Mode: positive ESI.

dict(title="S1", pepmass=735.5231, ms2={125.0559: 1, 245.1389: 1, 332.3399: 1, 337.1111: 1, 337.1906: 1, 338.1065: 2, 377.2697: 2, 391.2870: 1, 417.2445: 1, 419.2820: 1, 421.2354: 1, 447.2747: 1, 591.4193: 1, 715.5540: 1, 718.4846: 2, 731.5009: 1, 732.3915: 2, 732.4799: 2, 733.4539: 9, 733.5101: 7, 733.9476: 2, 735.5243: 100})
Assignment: Ion formula probably C37H76NaO12+. This ion alone may not settle the call. Retention time: 308 s.

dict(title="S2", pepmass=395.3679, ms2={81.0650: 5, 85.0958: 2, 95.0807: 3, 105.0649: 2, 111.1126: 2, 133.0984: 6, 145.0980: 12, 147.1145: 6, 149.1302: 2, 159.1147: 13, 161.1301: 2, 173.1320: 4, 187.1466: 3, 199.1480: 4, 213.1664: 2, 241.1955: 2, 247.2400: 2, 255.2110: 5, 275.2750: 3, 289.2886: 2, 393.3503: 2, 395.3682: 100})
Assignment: Ion formula probably C29H47+. Likely class: Steroids and steroid derivatives. Retention time: 309 s.
Structure candidates, most likely first: Ikshusterol, CCC(CCC(C)C1CCC2C3C(O)C=C4CC(O)CCC4(C)C3CCC12C)C(C)C as [M+H-2H2O]+, p=19%; Stigmast-4-ene-3,6-diol, CCC(CCC(C)C1CCC2C3CC(O)C4=CC(O)CCC4(C)C3CCC12C)C(C)C as [M+H-2H2O]+, p=4%; CCC(CCC(C)C1CCC2C3C=CC4=CC=CCC4(C)C3CCC12C)C(C)C as [M+H]+, p=4%; none of these, p=73%
Peak formulas, by exact mass: 395.3682 = C29H47+ precursor; 289.2886 = C21H37+; 275.2750 = C20H35+; 255.2110 = C19H27+; 247.2400 = C18H31+; 241.1955 = C18H25+; 199.1480 = C15H19+; 187.1466 = C14H19+; 173.1320 = C13H17+; 161.1301 = C12H17+; 159.1147 = C12H15+; 149.1302 = C11H17+; 147.1145 = C11H15+

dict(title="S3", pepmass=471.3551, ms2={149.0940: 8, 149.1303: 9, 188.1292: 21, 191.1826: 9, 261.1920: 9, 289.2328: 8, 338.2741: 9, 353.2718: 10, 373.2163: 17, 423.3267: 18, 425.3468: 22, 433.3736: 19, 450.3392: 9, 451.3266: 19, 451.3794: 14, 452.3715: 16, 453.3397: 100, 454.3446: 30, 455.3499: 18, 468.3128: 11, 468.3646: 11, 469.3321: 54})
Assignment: Neutral losses: H2O to 453.3397, CH2O2 to 425.3468. Formula: undetermined. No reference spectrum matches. Retention time: 311 s.

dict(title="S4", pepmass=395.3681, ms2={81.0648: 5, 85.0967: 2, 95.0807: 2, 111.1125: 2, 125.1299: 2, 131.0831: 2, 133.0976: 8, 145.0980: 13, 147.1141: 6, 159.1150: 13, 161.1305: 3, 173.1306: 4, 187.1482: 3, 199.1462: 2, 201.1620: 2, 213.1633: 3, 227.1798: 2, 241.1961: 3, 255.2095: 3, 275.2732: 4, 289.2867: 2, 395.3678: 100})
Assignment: Ion formula probably C29H47+. Retention time: 313 s.

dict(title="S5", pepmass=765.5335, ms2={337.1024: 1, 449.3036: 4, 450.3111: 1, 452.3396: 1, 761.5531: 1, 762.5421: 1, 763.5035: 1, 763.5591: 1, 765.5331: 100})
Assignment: Ion formula probably C38H78NaO13+. This ion alone may not settle the call. Retention time: 314 s.

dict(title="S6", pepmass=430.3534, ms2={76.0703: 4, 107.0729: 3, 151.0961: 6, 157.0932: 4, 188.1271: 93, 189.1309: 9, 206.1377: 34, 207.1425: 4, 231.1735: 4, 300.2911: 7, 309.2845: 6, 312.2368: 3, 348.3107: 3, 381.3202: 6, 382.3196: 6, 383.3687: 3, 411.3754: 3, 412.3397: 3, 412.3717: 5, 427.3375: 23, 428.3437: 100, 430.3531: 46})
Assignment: C24H48NO5+; most likely C24H47NO5 as [M+H]+. No structure assigned. Likely class: Fatty Acyls. Retention time: 314 s.
Peak formulas, by exact mass: 430.3531 = C24H48NO5+ precursor; 300.2911 = C18H38NO2+; 206.1377 = C9H20NO4+; 188.1271 = C9H18NO3+; 151.0961 = C6H15O4+

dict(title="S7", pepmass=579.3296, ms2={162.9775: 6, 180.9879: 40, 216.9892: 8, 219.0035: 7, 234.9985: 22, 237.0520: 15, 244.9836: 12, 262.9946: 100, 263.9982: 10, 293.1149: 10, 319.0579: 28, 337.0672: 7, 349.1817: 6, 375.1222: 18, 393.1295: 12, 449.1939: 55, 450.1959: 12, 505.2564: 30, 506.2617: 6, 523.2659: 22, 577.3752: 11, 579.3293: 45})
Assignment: Ion formula probably C28H52O10P+. Retention time: 318 s.
Peak formulas, by exact mass: 579.3293 = C28H52O10P+ precursor; 523.2659 = C24H44O10P+ (loss of C4H8); 505.2564 = C24H42O9P+ (loss of C4H10O); 449.1939 = C20H34O9P+; 393.1295 = C16H26O9P+; 337.0672 = C12H18O9P+; 244.9836 = C8H6O7P+; 234.9985 = C7H8O7P+; 219.0035 = C7H8O6P+; 216.9892 = C7H6O6P+; 180.9879 = C4H6O6P+; 162.9775 = C4H4O5P+

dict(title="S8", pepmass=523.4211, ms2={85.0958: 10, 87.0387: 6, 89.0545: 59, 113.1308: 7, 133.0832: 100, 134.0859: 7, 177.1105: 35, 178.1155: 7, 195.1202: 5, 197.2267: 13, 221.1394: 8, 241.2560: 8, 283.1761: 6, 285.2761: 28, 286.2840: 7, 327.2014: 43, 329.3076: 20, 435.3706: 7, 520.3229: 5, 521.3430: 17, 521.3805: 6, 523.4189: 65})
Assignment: Ion formula probably C28H59O8+. A better scan would help confirm this. Retention time: 318 s.

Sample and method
Sample origin: Homo sapiens
Instrument: maXis
Clinical group: healthy
Material: skin
Data set: DrugMetabolism
Tags: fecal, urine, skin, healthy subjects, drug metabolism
